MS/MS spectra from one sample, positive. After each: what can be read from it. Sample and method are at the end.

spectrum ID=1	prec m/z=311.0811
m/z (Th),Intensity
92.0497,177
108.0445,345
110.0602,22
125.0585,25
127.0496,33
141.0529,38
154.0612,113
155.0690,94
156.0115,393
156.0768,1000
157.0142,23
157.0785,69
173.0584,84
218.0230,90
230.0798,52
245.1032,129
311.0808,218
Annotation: [M+H]+ of C12H14N4O4S, probably Sulfadimethoxine, COc1cc(NS(=O)(=O)c2ccc(N)cc2)nc(OC)n1. Likely class: Benzene and substituted derivatives. Observed at 261 s.
Peak assignments: 92.0497 C6H6N+ from *c1ccc(N)cc1; 108.0445 C6H6NO+; 154.0612 C6H8N3O2+ from *Nc1cc(OC)nc(OC)n1; 156.0115 C6H6NO2S+ from *S(=O)(=O)c1ccc(N)cc1; 156.0768 C6H10N3O2+ from *Nc1cc(OC)nc(OC)n1; 218.0230 C6H8N3O4S+ from *S(=O)(=O)Nc1cc(OC)nc(OC)n1; 245.1032 C12H13N4O2+ loss of H2O2S; 311.0808 precursor
Candidates for C12H14N4O4S [M+H]+, with the chance of each: Sulfadimethoxine, COc1cc(NS(=O)(=O)c2ccc(N)cc2)nc(OC)n1 (0.79); sulphamoprine, COc1cc(OC)nc(NS(=O)(=O)c2ccc(N)cc2)n1 (0.09); Sulfadoxine, COc1ncnc(NS(=O)(=O)c2ccc(N)cc2)c1OC (0.05); none of these (0.07)

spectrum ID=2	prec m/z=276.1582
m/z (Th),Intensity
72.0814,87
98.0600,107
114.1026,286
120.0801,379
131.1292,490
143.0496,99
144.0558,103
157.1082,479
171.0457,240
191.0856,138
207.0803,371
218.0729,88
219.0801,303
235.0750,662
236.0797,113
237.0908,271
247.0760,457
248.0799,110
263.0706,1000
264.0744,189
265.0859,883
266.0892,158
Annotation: Small ions: 157.1082 C6H13N4O+, 131.1292 C5H15N4+, 120.0801 C8H10N+, 114.1026 C5H12N3+, 98.0600 C5H8NO+. Commonly read as 120.0801 (phenylalanine immonium), though other structures fit. Observed at 201 s.

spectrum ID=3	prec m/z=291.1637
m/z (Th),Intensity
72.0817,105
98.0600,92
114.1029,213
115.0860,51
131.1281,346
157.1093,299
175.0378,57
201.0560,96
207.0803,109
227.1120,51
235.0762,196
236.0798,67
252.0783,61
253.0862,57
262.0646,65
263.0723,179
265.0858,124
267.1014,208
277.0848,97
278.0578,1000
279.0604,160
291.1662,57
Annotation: Unassigned. Observed at 199 s.

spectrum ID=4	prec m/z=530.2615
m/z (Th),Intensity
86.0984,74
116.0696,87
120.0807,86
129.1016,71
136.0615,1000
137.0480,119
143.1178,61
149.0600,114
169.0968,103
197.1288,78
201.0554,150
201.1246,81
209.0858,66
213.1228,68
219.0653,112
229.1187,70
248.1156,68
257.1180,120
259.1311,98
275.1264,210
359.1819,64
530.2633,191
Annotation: Small ions: 169.0968 C8H13N2O2+, 143.1178 C7H15N2O+, 136.0615 C5H6N5+, 120.0807 C8H10N+. Commonly read as 136.0615 (protonated adenine), though other structures fit. Observed at 226 s.

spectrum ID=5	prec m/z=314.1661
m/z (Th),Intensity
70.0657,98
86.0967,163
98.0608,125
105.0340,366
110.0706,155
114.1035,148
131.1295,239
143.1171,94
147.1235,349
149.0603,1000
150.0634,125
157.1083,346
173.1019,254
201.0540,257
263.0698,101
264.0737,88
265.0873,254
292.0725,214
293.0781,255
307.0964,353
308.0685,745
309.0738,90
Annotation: Small ions: 157.1083 C6H13N4O+, 147.1235 C5H15N4O+, 131.1295 C5H15N4+, 110.0706 C5H8N3+, 86.0967 C5H12N+, 70.0657 C4H8N+. Commonly read as 110.0706 (histidine immonium), 86.0967 (leucine or isoleucine immonium), though other structures fit. Observed at 206 s.

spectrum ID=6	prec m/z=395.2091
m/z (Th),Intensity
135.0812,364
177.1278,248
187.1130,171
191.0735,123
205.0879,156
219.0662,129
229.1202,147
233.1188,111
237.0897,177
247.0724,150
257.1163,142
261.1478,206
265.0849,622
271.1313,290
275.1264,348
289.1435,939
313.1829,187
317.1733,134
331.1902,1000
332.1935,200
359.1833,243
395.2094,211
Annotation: No annotation. Observed at 252 s.

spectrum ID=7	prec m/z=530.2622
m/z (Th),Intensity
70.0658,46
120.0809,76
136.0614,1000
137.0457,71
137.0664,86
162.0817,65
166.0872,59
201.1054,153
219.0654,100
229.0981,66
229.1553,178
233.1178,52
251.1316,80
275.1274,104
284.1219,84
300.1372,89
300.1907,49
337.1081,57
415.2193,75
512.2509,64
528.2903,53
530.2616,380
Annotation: Small ions: 137.0457 C5H5N4O+, 136.0614 C5H6N5+, 120.0809 C8H10N+. Commonly read as 136.0614 (protonated adenine), though other structures fit. Observed at 221 s.

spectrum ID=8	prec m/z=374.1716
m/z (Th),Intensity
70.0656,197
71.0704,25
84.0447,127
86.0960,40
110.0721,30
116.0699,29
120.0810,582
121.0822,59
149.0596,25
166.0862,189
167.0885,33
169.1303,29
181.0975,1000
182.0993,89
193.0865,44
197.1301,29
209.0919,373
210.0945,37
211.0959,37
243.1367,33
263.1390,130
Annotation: Ion C19H24N3O5+, likely [M+H]+ of C19H23N3O5; structure open. Observed at 219 s.
Peak assignments: 70.0656 C4H8N+; 84.0447 C4H6NO+; 86.0960 C5H12N+; 120.0810 C8H10N+; 166.0862 C9H12NO2+; 181.0975 C9H13N2O2+; 193.0865 C11H13O3+; 209.0919 C10H13N2O3+; 263.1390 C14H19N2O3+
Candidates for C19H23N3O5 [M+H]+, with the chance of each: O=C1CCC(C(=O)N2CCCC2C(=O)NC(Cc2ccccc2)C(=O)O)N1 (in silico) (0.12); O=C1CCC(C(=O)NC(Cc2ccccc2)C(=O)N2CCCC2C(=O)O)N1 (0.05); none of these (0.83)

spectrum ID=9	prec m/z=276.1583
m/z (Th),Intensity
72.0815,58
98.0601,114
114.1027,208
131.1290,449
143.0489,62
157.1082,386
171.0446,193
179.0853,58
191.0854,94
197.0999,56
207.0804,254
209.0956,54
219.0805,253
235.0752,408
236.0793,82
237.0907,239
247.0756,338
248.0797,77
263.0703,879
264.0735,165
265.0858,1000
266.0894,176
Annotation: Small ions: 157.1082 C6H13N4O+, 131.1290 C5H15N4+, 114.1027 C5H12N3+, 98.0601 C5H8NO+. Observed at 209 s.

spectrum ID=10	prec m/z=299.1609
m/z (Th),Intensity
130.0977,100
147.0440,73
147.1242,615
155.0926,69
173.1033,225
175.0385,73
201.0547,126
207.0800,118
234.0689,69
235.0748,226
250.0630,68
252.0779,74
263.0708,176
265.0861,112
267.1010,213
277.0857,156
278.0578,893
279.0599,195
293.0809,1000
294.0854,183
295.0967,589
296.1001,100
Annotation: Small ions: 155.0926 C6H11N4O+, 147.1242 C5H15N4O+, 130.0977 C5H12N3O+. Observed at 206 s.

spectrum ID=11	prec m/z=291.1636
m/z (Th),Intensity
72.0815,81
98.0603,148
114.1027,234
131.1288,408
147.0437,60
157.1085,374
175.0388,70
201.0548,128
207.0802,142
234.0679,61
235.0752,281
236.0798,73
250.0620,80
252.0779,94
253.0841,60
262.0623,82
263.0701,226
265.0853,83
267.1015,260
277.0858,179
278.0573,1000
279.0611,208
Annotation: Small ions: 131.1288 C5H15N4+, 114.1027 C5H12N3+. Observed at 211 s.

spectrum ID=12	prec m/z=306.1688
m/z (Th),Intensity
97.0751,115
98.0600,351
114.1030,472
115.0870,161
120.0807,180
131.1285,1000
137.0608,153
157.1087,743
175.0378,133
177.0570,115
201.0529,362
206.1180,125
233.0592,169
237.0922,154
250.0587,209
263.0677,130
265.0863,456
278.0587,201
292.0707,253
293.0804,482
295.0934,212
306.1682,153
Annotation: Small ions: 131.1285 C5H15N4+, 120.0807 C8H10N+, 115.0870 C5H11N2O+, 98.0600 C5H8NO+. Commonly read as 120.0807 (phenylalanine immonium), though other structures fit. Observed at 203 s.

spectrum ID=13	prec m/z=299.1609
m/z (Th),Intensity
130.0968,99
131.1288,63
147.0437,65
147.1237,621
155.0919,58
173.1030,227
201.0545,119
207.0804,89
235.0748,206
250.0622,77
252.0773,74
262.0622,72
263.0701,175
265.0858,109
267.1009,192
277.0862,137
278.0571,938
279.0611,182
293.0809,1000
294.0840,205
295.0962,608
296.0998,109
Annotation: Small ions: 131.1288 C5H15N4+, 130.0968 C5H12N3O+. Observed at 204 s.

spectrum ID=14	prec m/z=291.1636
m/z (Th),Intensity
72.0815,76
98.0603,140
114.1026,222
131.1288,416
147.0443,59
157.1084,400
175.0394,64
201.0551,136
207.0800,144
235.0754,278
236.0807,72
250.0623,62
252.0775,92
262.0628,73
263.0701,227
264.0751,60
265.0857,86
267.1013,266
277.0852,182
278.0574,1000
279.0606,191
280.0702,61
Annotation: Small ions: 131.1288 C5H15N4+, 114.1026 C5H12N3+. Observed at 209 s.

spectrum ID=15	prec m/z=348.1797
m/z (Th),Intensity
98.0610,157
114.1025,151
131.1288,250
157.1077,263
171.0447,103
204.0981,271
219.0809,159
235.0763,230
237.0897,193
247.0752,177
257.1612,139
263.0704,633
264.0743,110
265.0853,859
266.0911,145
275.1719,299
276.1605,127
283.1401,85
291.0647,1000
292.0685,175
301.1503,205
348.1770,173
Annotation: Small ions: 157.1077 C6H13N4O+, 131.1288 C5H15N4+, 114.1025 C5H12N3+. Observed at 207 s.

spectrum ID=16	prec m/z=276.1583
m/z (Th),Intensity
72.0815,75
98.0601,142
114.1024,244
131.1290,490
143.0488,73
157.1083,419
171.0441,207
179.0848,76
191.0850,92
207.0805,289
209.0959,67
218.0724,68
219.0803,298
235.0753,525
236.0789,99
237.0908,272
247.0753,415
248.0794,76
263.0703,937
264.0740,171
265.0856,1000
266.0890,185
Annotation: Small ions: 157.1083 C6H13N4O+, 131.1290 C5H15N4+, 114.1024 C5H12N3+, 98.0601 C5H8NO+. Observed at 211 s.

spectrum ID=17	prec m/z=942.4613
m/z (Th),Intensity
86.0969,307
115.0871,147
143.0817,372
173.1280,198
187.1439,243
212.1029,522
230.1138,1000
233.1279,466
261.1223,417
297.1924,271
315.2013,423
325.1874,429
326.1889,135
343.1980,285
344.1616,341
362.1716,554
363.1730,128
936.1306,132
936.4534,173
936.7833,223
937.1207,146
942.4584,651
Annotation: Small ions: 173.1280 C8H17N2O2+, 143.0817 C6H11N2O2+, 115.0871 C5H11N2O+, 86.0969 C5H12N+. Commonly read as 86.0969 (leucine or isoleucine immonium), though other structures fit. Observed at 255 s.

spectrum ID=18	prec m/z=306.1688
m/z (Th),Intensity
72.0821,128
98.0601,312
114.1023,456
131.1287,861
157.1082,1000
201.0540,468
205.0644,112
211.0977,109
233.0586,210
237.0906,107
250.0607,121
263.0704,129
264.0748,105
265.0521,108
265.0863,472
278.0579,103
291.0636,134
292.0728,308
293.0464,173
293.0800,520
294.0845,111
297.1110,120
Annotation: Small ions: 157.1082 C6H13N4O+, 131.1287 C5H15N4+, 114.1023 C5H12N3+, 98.0601 C5H8NO+. Observed at 214 s.

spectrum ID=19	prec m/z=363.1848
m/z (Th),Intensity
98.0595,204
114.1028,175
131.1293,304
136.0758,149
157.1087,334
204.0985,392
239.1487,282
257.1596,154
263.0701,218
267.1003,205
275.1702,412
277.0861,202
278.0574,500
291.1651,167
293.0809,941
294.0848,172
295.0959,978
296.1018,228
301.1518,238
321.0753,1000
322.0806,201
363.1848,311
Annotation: Small ions: 136.0758 C8H10NO+, 131.1293 C5H15N4+, 114.1028 C5H12N3+. Observed at 207 s.

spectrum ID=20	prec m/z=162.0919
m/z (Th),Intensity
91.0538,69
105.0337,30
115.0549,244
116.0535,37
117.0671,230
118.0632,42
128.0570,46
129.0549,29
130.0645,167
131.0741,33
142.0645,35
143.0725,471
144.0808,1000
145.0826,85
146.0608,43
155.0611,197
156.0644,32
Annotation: [M+H]+ of C10H11NO, probably Indole-3-ethanol, OCCc1c[nH]c2ccccc12. Likely class: Indoles and derivatives. Observed at 234 s.
Peak assignments: 91.0538 C7H7+ loss of C3H5NO; 115.0549 C9H7+ loss of CH5NO; 130.0645 C9H8N+ indolylmethyl (quinolinium); 143.0725 C10H9N+•; 144.0808 C10H10N+ loss of H2O; 146.0608 C9H8NO+ loss of CH4
Candidates for C10H11NO [M+H]+, with the chance of each: Indole-3-ethanol, OCCc1c[nH]c2ccccc12 (0.76); none of these (0.24)

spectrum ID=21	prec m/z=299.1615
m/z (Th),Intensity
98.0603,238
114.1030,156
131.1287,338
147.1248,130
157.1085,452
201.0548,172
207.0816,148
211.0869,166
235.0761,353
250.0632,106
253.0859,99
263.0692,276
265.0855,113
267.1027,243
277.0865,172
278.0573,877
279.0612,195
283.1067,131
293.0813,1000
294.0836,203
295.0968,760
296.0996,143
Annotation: Small ions: 157.1085 C6H13N4O+, 131.1287 C5H15N4+, 98.0603 C5H8NO+. Observed at 200 s.

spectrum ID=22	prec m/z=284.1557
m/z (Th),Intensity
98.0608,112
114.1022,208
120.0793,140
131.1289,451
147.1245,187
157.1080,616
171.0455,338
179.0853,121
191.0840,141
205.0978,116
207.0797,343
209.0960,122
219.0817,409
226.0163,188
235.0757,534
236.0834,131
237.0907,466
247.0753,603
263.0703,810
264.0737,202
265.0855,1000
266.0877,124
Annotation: Small ions: 147.1245 C5H15N4O+, 114.1022 C5H12N3+. Observed at 201 s.

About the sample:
Source given for the study: food metagenome
Mass spectrometer: maXis
Method: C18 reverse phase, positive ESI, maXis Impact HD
Material: beverage
Extract: ethanol-water
Project: GFOP - Food - Plate1-26;28
